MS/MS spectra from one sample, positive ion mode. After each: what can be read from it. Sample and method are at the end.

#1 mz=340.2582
209.164 13 C12H21N2O+
227.175 15 C12H23N2O2+
322.248 100 C18H32N3O2+ loss of H2O
323.251 6
340.258 91 C18H34N3O3+ (precursor)
ID: [M+H]+ of C18H33N3O3, probably O=C1CCCCCNC(=O)CCCCCNC(=O)CCCCCN1. Likely class: Lactams. RT 3.3 min.
Possible structures for C18H33N3O3 [M+H]+ (probability): O=C1CCCCCNC(=O)CCCCCNC(=O)CCCCCN1 (0.75); other (0.25)

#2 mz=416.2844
89.059 72 C4H9O2+
107.070 5 C4H11O3+
133.086 100 C6H13O3+
177.112 31 C8H17O4+
283.174 5 C12H27O7+
327.200 5 C14H31O8+ loss of C4H11NO
371.227 20 C16H35O9+ loss of C2H7N
ID: Likely formula C18H38O9 ([M+NH4]+, ion C18H42NO9+). Likely class: Organooxygen compounds. RT 3.1 min.
Possible structures for C18H38O9 [M+NH4]+ (probability): 3,6,9,12,15,18,21,24-octaoxahexacosan-1-ol, CCOCCOCCOCCOCCOCCOCCOCCOCCO (0.41); other (0.59)

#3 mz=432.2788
87.044 4 C4H7O2+
89.059 80 C4H9O2+ from *CCOCCO
107.070 6 C4H11O3+ from *OCCOCCO
133.085 100 C6H13O3+ from *CCOCCOCCO
177.112 25 C8H17O4+ from *CCOCCOCCOCCO
415.252 4 C18H39O10+ loss of NH3
ID: [M+NH4]+ of C18H38O10, probably Nonaethylene glycol, OCCOCCOCCOCCOCCOCCOCCOCCOCCO. Likely class: Organooxygen compounds. RT 3.4 min.
Possible structures for C18H38O10 [M+NH4]+ (probability): Nonaethylene glycol, OCCOCCOCCOCCOCCOCCOCCOCCOCCO (0.88); other (0.12)

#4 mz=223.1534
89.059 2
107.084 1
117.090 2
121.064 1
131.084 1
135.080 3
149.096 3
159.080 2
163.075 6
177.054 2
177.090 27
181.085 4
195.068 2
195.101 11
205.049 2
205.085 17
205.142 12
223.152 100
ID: Likely formula C10H22O5 ([M+H]+, ion C10H23O5+). RT 3.3 min.

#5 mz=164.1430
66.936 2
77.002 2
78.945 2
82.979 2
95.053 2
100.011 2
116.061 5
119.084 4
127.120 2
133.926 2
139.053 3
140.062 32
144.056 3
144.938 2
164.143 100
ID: Ion formula C11H18N+; adduct and structure open. A better scan would help confirm this. RT 2.9 min.

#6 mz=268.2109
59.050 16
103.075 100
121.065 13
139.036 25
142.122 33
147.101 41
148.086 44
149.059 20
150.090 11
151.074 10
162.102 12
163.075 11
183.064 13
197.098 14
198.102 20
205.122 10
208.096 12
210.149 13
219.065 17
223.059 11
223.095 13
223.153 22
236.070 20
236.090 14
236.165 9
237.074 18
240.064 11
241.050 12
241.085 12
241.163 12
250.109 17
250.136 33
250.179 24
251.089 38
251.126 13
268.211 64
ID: Ion formula C12H30NO5+; adduct and structure open. A better scan would help confirm this. RT 3.4 min.

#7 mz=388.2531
89.059 82 C4H9O2+ from *CCOCCO
107.070 6 C4H11O3+ from *OCCOCCO
133.086 100 C6H13O3+ from *CCOCCOCCO
177.112 26 C8H17O4+ from *CCOCCOCCOCCO
371.226 11 C16H35O9+ loss of NH3
ID: [M+NH4]+ of C16H34O9, probably Octaethylene glycol, OCCOCCOCCOCCOCCOCCOCCOCCO. Likely class: Organooxygen compounds. RT 3.1 min.
Possible structures for C16H34O9 [M+NH4]+ (probability): Octaethylene glycol, OCCOCCOCCOCCOCCOCCOCCOCCO (0.89); other (0.11)

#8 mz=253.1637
59.047 6
59.050 22 C3H7O+
89.059 63 C4H9O2+
103.075 100 C5H11O2+ from *CCOCCOC
133.085 43 C6H13O3+
147.101 13 C7H15O3+ from *CCOCCOCCOC
165.091 4 C10H13O2+ loss of CH12O4
175.074 5
177.111 6 C8H17O4+ loss of C3H8O2
189.090 9
191.103 10
193.049 6
193.084 7
207.064 8
207.100 13
209.078 4
217.085 7
235.060 10
235.094 34
235.145 12
ID: [M+H]+ of C11H24O6, probably 2,5,8,11,14-Pentaoxahexadecan-16-ol, COCCOCCOCCOCCOCCO. Likely class: Organooxygen compounds. A better scan would help confirm this. RT 3.0 min.
Possible structures for C11H24O6 [M+H]+ (probability): 2,5,8,11,14-Pentaoxahexadecan-16-ol, COCCOCCOCCOCCOCCO (0.86); other (0.14)

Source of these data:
Source given for the study: environmental samples
Acquired on: LTQ Orbitrap Elite
Material: sea spray aerosol on filter
Title: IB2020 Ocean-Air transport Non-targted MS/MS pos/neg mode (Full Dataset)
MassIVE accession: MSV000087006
